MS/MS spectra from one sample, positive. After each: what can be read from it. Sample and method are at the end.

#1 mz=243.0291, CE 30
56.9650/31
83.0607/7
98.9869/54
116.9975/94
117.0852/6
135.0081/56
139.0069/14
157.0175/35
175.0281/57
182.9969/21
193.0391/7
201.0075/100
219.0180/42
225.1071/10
Probably not a sample metabolite as such: calcium adduct ion, CaC7H11N2O5+.

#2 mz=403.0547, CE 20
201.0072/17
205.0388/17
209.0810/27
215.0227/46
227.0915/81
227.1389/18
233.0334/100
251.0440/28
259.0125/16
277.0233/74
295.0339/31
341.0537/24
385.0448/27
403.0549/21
Precursor loses H2O to 385.0448. Ranked ion formulas (unconfirmed): C12H19O13S+ (score 0.61, explains 83%). Under C12H19O13S+: assigned ions: 385.0448 C12H17O12S+, 341.0537 C11H17O10S+, 295.0339 C6H15O11S+, 277.0233 C6H13O10S+, 259.0125 C6H11O9S+, 233.0334 C5H13O8S+, 227.0915 C11H15O5+, 215.0227 C5H11O7S+, 209.0810 C11H13O4+, 201.0072 C4H9O7S+. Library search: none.

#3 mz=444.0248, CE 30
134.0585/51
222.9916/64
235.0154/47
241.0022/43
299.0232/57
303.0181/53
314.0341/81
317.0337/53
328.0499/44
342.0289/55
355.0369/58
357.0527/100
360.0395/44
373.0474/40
Reads as metal adduct ion.

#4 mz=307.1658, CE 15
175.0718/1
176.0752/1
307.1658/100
The ion is C16H23N2O4+. This scan alone may not settle the call.

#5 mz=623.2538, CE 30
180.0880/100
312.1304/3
The ion is C24H35N10O10+. Likely class: Purine nucleosides.
Structure candidates for C12H17N5O5 [2M+H]+, most likely first: N2,N2-Dimethylguanosine, CN(C)c1nc2c(ncn2C2OC(CO)C(O)C2O)c(=O)[nH]1: 0.30 | something else: 0.70
Annotated peaks: 180.0880: C7H10N5O+

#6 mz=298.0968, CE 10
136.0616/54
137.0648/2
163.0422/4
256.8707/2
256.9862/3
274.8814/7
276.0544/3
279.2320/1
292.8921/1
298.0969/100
Small ions: 136.0616 C5H6N5+. Commonly read as 136.0616 (protonated adenine), though other structures fit. Ranked ion formulas (unconfirmed): C11H16N5O3S+ (score 0.13, explains 45%). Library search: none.

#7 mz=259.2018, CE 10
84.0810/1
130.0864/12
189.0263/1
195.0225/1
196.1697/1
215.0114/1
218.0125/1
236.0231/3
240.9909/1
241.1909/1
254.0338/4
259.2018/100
Tentative composition C13H27N2O3+.
Structure candidates for C13H26N2O3 [M+H]+, most likely first: 2-amino-6-(heptanoylamino)hexanoic acid, CCCCCCC(=O)NCCCCC(N)C(=O)O (in silico): 0.11 | something else: 0.89
Annotated peaks: 84.0810: C5H10N+ | 130.0864: C6H12NO2+ | 196.1697: C12H22NO+ loss of CH5NO2 | 241.1909: C13H25N2O2+ loss of H2O | 259.2018: C13H27N2O3+ precursor

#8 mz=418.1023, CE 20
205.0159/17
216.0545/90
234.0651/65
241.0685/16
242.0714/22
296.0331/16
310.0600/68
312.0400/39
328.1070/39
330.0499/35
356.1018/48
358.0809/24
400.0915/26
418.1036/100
Precursor loses H2O to 400.0915, C2H4O2 to 358.0809. Formula: undetermined. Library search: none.

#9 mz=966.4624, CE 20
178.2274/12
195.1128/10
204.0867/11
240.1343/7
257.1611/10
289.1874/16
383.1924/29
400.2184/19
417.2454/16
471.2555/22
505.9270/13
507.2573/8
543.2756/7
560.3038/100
Likely (NAG)(NAM)-AqKAA, CC(=O)NC1C(OC2C(CO)OC(O)C(NC(C)=O)C2OC(C)C(=O)NC(C)C(=O)NC(CCC(=O)NC(CCCCN)C(=O)NC(C)C(=O)NC(C)C(=O)O)C(N)=O)OC(CO)C(O)C1O or a close isomer (C39H67N9O19, [M+H]+). Likely class: Carboxylic acids and derivatives.
Annotated peaks: 195.1128: C10H15N2O2+ | 204.0867: C8H14NO5+ | 240.1343: C11H18N3O3+ | 257.1611: C11H21N4O3+ | 289.1874: C12H25N4O4+ | 400.2184: C16H34NO10+ | 507.2573: C23H35N6O7+

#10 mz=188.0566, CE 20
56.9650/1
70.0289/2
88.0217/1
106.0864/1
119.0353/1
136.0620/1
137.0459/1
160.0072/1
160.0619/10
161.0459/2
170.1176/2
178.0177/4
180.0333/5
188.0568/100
Precursor loses HCN to 161.0459, CO to 160.0619. Small ions: 160.0619 C7H6N5+, 119.0353 C5H3N4+, 70.0289 C3H4NO+. Formula: undetermined. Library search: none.

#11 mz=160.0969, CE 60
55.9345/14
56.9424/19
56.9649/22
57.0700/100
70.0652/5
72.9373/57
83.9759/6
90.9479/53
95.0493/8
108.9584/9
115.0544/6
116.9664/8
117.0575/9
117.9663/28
The ion is C7H14NO3+. Some main peaks are unassigned, so the spectrum may be mixed.

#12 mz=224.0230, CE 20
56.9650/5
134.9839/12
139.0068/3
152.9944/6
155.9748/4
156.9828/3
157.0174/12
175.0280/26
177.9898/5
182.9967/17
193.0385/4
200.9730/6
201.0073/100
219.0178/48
Probably not a sample metabolite as such: calcium adduct ion, CaC8H10NO4+.

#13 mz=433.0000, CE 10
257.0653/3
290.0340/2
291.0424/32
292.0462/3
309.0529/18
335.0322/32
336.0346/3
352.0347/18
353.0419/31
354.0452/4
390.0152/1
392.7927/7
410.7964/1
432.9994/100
Ranked ion formulas (unconfirmed): C16H14ClO10S+ (score 0.09, explains 64%). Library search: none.

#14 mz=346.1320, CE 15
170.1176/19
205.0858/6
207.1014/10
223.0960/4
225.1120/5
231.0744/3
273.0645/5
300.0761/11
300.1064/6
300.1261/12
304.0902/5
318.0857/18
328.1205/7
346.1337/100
Precursor loses H2O to 328.1205, CH2O2 to 300.1261. Small ions: 170.1176 C9H16NO2+. Formula: undetermined. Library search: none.

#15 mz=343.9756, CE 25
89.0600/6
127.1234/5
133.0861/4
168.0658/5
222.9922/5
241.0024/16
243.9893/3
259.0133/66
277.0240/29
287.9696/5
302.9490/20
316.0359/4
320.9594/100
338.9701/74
Small ions: 127.1234 C7H15N2+, 89.0600 C4H9O2+. Formula: undetermined. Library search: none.

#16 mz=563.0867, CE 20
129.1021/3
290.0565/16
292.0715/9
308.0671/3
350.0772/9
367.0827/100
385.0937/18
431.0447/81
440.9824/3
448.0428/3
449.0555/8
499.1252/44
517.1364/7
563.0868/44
Precursor loses C5H8O4 to 431.0447. Formula: undetermined. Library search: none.

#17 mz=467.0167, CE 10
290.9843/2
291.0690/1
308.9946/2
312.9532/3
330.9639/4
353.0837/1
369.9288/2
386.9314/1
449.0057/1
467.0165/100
Reads as inorganic or metal-containing ion.

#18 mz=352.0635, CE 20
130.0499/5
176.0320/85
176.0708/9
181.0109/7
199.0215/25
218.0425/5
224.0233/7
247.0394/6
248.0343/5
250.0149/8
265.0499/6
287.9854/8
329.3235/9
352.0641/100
Precursor loses C6H8O6 to 176.0320. Small ions: 130.0499 C5H8NO3+. Formula: undetermined. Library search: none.

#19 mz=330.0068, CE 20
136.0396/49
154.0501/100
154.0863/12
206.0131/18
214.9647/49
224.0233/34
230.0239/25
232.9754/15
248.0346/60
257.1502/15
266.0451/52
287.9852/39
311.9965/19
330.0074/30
Precursor loses H2O to 311.9965. Formula: undetermined. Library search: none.

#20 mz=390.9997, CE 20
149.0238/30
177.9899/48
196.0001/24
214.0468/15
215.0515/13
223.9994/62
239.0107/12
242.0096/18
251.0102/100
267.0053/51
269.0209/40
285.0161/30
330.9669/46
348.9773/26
Formula: undetermined. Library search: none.

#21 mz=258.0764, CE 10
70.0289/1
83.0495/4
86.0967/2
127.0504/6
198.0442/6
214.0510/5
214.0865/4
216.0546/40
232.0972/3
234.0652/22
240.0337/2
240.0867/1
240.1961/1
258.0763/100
Precursor loses CO2 to 214.0865. Small ions: 127.0504 C5H7N2O2+, 83.0495 C5H7O+. Formula: undetermined. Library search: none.

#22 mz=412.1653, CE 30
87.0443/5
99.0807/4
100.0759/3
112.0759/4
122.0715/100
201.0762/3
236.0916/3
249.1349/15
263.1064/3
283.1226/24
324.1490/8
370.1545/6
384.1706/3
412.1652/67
Tentative composition C17H26N5O5S+.
Structure candidates for C17H25N5O5S [M+H]+, most likely first: CC(=O)NC(CSC(CCO)=C(C)N(C=O)Cc1cnc(C)nc1N)C(=O)O (in silico): 0.14 | something else: 0.86
Annotated peaks: 87.0443: C4H7O2+ | 99.0807: C6H11O+ | 112.0759: C6H10NO+ | 122.0715: C6H8N3+ | 249.1349: C12H17N4O2+ | 283.1226: C12H19N4O2S+ | 324.1490: C14H22N5O2S+ loss of C3H4O3 | 370.1545: C15H24N5O4S+ loss of C2H2O | 412.1652: C17H26N5O5S+ precursor

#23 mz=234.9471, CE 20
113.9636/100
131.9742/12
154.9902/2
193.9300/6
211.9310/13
Reads as inorganic or metal-containing ion.

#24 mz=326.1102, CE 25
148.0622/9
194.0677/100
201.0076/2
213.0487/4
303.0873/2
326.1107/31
Tentative composition C12H16N5O6+.
Annotated peaks: 148.0622: C6H6N5+ | 194.0677: C7H8N5O2+ | 326.1107: C12H16N5O6+ precursor

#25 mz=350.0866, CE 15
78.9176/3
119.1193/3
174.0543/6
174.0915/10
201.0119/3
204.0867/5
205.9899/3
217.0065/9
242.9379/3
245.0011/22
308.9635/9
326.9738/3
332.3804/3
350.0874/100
Tentative composition C12H17KN5O5+. This ion alone may not settle the call.

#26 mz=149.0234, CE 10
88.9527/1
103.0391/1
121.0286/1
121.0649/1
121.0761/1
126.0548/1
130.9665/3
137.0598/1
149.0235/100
Precursor loses CO to 121.0286. Formula: undetermined. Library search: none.

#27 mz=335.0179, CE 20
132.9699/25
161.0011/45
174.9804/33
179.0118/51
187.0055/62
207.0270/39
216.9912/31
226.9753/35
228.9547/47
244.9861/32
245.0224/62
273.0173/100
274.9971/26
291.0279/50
Precursor loses CO2 to 291.0279, C2H4O2 to 274.9971. Formula: undetermined. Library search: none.

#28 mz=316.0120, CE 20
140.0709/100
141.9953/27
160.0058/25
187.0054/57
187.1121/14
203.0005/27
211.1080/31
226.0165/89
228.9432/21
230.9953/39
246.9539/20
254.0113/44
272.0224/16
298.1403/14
Precursor loses CO2 to 272.0224. Formula: undetermined. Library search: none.

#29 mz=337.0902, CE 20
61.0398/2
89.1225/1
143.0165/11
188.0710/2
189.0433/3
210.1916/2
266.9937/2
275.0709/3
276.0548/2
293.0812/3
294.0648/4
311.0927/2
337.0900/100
The ion is C14H18NaO8+. This scan alone may not settle the call.

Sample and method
Source given for the study: Homo sapiens
Title: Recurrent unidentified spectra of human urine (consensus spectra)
